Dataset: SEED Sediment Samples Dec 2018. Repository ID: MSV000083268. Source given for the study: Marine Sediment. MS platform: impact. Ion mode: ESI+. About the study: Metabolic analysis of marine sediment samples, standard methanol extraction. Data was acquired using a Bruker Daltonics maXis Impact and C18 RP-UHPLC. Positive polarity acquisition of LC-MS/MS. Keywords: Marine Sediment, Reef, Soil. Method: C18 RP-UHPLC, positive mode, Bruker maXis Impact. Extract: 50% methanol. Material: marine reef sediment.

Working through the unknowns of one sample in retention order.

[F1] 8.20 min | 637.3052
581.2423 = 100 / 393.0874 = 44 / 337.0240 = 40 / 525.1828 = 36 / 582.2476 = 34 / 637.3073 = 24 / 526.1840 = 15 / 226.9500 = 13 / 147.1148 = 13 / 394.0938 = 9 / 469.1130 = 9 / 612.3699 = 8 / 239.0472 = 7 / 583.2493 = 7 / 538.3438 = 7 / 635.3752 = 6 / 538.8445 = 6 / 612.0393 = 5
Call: Best ion formula, uncertain: C33H51O8P2+. Estimated probability 0.58.
Fragment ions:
637.3073: C33H51O8P2+ (precursor)
581.2423: C29H43O8P2+ (loss of C4H8)
337.0240: C11H15O8P2+
239.0472: C11H12O4P+
Ranked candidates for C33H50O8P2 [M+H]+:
CC(C)(C)c1ccc(OP2(=O)OCC3(CO2)COP(=O)(Oc2ccc(C(C)(C)C)cc2C(C)(C)C)OC3)c(C(C)(C)C)c1: 47%
none of these: 53%

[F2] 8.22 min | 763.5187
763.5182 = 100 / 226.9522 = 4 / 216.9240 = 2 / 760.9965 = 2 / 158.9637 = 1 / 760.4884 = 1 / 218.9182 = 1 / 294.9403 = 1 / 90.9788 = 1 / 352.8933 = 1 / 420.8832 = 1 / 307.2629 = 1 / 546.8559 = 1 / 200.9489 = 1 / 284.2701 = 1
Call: Best ion formula, uncertain: C38H76NaO13+. This scan alone may not settle the call.

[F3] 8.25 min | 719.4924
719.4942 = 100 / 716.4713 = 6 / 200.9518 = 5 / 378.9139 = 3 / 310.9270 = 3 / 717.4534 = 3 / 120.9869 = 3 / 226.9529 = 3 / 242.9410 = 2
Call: Best ion formula, uncertain: C36H72NaO12+. Another ion of the same compound would help confirm this.

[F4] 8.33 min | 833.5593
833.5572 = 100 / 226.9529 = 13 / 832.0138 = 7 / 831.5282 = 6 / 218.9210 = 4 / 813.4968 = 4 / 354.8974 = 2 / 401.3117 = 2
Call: Best ion formula, uncertain: C42H82NaO14+. Another ion of the same compound would help confirm this.

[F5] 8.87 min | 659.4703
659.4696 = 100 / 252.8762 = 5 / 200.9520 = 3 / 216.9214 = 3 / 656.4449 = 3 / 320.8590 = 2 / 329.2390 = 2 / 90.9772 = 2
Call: Best ion formula, uncertain: C34H68NaO10+. Another ion of the same compound would help confirm this.

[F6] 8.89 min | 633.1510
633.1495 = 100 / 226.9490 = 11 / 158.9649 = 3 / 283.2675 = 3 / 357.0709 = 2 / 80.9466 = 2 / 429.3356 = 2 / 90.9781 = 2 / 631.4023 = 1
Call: Best ion formula, uncertain: C33H31Cl2N4O3S+. This scan alone may not settle the call. Estimated probability 0.64.
Fragment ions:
633.1495: C33H31Cl2N4O3S+ (precursor)
158.9649: C4H2ClN3S+•
Ranked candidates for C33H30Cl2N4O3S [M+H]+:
Cc1cc(C)c(C2C(C#N)=C(N)N(c3ccc(Cl)c([N+](=O)[O-])c3)C3=C2C(=O)CC(C)(C)C3)cc1CSc1ccc(Cl)cc1: 7%
Cc1cc(CSc2ccc(Cl)cc2)c(C)c(C2C(C#N)=C(N)N(c3cc([N+](=O)[O-])ccc3Cl)C3=C2C(=O)CC(C)(C)C3)c1: 4%
Cc1cc(C)c(C2C(C#N)=C(N)N(c3cc([N+](=O)[O-])ccc3Cl)C3=C2C(=O)CC(C)(C)C3)cc1CSc1ccc(Cl)cc1: 3%
Cc1cc(C)c(C2C(C#N)=C(N)N(c3ccc(Cl)cc3[N+](=O)[O-])C3=C2C(=O)CC(C)(C)C3)cc1CSc1ccc(Cl)cc1: 3%
none of these: 83%

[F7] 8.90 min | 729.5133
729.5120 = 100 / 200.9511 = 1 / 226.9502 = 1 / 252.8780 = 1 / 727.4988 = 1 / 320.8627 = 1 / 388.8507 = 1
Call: Best ion formula, uncertain: C38H74NaO11+. Another ion of the same compound would help confirm this.

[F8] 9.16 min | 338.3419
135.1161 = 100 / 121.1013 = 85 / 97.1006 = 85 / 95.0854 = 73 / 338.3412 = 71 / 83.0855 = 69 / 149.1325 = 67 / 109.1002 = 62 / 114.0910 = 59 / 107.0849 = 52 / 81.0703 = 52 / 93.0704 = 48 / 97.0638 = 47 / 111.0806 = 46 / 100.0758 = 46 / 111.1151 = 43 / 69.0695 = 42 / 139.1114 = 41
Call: C22H44NO+; most likely C22H43NO as [M+H]+. No structure assigned. Class: Fatty Acyls. Estimated probability 0.96.
Fragment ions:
338.3412: C22H44NO+ (precursor)
149.1325: C11H17+ (loss of C11H27NO)
139.1114: C9H15O+ (loss of C13H29N)
135.1161: C10H15+
121.1013: C9H13+
114.0910: C6H12NO+
111.0806: C7H11O+
109.1002: C8H13+
107.0849: C8H11+
100.0758: C5H10NO+
97.1006: C7H13+
97.0638: C6H9O+
95.0854: C7H11+
93.0704: C7H9+
83.0855: C6H11+
81.0703: C6H9+
69.0695: C5H9+

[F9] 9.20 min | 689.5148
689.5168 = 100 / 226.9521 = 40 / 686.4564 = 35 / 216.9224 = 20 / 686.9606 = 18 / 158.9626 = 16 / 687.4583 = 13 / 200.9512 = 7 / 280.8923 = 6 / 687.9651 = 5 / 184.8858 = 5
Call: Likely inorganic or metal-containing ion. Estimated probability 0.80.

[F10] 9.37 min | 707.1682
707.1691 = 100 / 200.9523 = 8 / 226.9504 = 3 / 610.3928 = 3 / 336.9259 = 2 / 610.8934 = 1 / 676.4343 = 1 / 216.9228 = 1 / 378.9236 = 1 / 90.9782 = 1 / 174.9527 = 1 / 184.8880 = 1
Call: Likely siloxane background ion. This scan alone may not settle the call. Estimated probability 0.93.

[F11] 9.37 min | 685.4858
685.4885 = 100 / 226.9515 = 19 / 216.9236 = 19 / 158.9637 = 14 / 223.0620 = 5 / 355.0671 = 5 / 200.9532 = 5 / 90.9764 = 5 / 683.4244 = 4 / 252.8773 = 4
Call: Likely siloxane background ion. This scan alone may not settle the call. Estimated probability 0.93.

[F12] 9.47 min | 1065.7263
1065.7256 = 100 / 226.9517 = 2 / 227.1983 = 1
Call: Best ion formula, uncertain: C56H105O18+. Another ion of the same compound would help confirm this.

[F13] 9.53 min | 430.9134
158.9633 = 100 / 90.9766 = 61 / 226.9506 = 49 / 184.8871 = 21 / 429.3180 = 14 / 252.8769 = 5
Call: Probably not a sample metabolite as such: salt cluster ion, C6H6O12Na7+. Estimated probability 0.84.

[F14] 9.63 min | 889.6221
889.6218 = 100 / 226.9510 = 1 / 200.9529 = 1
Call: Best ion formula, uncertain: C46H90NaO14+. This scan alone may not settle the call.

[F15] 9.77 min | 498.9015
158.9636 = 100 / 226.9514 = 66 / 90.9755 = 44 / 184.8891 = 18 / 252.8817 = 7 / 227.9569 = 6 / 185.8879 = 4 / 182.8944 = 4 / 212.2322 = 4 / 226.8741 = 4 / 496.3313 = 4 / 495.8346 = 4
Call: Probably not a sample metabolite as such: salt cluster ion, C7H3O10F6Na6+. Estimated probability 0.96.

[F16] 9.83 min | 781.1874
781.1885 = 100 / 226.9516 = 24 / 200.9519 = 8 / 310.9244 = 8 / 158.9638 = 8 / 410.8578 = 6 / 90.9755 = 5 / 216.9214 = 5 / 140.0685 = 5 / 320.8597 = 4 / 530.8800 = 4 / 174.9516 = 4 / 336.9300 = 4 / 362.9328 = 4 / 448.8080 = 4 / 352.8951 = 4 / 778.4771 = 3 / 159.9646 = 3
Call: Likely siloxane background ion. This scan alone may not settle the call. Estimated probability 0.93.

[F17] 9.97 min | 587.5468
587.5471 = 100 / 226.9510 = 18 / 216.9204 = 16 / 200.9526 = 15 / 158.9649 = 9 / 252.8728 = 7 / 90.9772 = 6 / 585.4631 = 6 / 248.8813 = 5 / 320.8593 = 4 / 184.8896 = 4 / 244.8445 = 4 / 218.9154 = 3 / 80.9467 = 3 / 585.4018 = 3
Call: Likely inorganic or metal-containing ion. Estimated probability 0.80.

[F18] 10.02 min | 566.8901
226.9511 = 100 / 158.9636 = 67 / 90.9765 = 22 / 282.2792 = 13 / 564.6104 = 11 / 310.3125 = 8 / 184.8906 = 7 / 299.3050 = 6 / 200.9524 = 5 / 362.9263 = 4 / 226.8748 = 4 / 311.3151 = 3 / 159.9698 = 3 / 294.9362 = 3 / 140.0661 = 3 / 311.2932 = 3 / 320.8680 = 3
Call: Probably not a sample metabolite as such: salt cluster ion, C8O8F12Na5+. Estimated probability 0.82.

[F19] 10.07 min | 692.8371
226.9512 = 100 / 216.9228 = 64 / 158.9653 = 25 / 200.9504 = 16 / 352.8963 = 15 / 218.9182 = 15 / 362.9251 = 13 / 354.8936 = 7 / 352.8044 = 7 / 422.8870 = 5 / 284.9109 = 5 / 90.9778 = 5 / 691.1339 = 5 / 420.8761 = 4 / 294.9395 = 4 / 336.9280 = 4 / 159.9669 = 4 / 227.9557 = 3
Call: Likely inorganic or metal-containing ion. Estimated probability 0.80.

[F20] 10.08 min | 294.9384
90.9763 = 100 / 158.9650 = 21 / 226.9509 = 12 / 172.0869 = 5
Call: Likely inorganic or metal-containing ion. Estimated probability 0.80.

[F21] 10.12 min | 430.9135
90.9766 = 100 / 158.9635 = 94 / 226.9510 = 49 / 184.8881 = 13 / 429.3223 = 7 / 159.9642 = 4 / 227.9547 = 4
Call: Probably not a sample metabolite as such: salt cluster ion, C6H6O12Na7+. Estimated probability 0.84.

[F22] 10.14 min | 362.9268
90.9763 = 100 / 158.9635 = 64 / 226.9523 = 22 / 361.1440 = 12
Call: Likely inorganic or metal-containing ion. Estimated probability 0.80.

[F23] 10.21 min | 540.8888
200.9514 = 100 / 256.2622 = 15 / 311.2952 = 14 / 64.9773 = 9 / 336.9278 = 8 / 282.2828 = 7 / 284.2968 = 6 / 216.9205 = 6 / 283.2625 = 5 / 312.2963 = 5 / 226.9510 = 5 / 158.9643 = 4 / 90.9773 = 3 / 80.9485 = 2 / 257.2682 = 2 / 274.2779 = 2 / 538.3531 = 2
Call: Likely inorganic or metal-containing ion. Estimated probability 0.80.

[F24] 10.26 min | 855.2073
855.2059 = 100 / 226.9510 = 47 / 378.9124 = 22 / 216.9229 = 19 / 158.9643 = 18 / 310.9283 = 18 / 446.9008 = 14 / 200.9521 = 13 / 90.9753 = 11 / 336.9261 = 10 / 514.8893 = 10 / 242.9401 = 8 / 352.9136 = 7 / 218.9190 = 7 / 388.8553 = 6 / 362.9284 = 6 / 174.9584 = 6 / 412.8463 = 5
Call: Likely siloxane background ion. This scan alone may not settle the call. Estimated probability 0.93.

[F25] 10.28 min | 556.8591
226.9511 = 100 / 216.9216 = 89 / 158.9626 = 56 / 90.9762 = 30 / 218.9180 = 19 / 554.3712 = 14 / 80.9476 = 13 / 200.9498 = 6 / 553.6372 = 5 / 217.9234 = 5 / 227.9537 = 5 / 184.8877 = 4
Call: Likely inorganic or metal-containing ion. Estimated probability 0.80.
